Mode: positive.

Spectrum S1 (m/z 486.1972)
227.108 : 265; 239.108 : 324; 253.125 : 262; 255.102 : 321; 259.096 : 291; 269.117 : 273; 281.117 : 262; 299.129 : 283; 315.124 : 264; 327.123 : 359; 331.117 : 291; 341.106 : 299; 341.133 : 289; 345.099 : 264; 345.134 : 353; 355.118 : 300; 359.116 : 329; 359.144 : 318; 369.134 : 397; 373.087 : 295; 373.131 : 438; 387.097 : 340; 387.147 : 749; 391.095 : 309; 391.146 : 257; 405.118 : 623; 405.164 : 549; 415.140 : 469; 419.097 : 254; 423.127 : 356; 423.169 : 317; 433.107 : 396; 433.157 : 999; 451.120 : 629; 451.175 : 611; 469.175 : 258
Best ion formula, uncertain: C22H32NO11+. RT 3.9 min.

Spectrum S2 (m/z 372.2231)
87.045 : 27; 89.060 : 282 "C4H9O2+"; 117.055 : 999 "C5H9O3+"; 133.086 : 215 "C6H13O3+"; 161.081 : 95 "C7H13O4+"; 177.112 : 51 "C8H17O4+"; 231.102 : 29; 245.117 : 29; 259.097 : 22; 273.112 : 42; 277.107 : 27; 291.123 : 70; 301.107 : 24; 309.097 : 23; 309.133 : 45; 319.117 : 75; 319.154 : 23; 337.091 : 25; 337.128 : 117; 355.139 : 58; 355.196 : 90
Tentatively COC(=O)COCCOCCOCCOCCOCCOCCO or a related isomer (C15H30O9, [M+NH4]+). Likely class: Carboxylic acids and derivatives. RT 4.0 min.
Ranked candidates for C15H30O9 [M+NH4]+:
COC(=O)COCCOCCOCCOCCOCCOCCO (17%)
O=C(O)CCOCCOCCOCCOCCOCCOCCO (4%)
not listed (79%)

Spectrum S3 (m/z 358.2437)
87.045 : 35; 89.060 : 739 "C4H9O2+"; 103.076 : 999 "C5H11O2+"; 133.086 : 503 "C6H13O3+"; 147.102 : 385 "C7H15O3+"; 173.096 : 24; 177.112 : 127 "C8H17O4+"; 189.091 : 30; 203.106 : 32; 205.122 : 25; 215.107 : 24; 217.086 : 42; 231.102 : 44; 233.117 : 33; 235.097 : 33; 245.081 : 27; 249.112 : 46; 253.165 : 23; 259.096 : 51; 259.133 : 37; 263.091 : 42; 277.107 : 98; 277.143 : 34; 281.102 : 24; 287.127 : 27; 295.118 : 91; 297.191 : 28; 305.101 : 81; 305.138 : 72; 309.096 : 26; 323.112 : 179; 323.149 : 64; 341.123 : 115; 341.159 : 25; 341.217 : 301; 358.238 : 41
Tentatively COCCOCCOCCOCCOCCOCCOCCO or a related isomer (C15H32O8, [M+NH4]+). Likely class: Organooxygen compounds. RT 4.0 min.
Ranked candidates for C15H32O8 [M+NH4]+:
COCCOCCOCCOCCOCCOCCOCCO (40%)
not listed (60%)

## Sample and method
Source given for the study: environmental samples
Mass spectrometer: Q Exactive
Setting: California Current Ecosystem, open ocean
Material: seawater dissolved organic matter
Extract: solid-phase extraction, PPL cartridge
Study: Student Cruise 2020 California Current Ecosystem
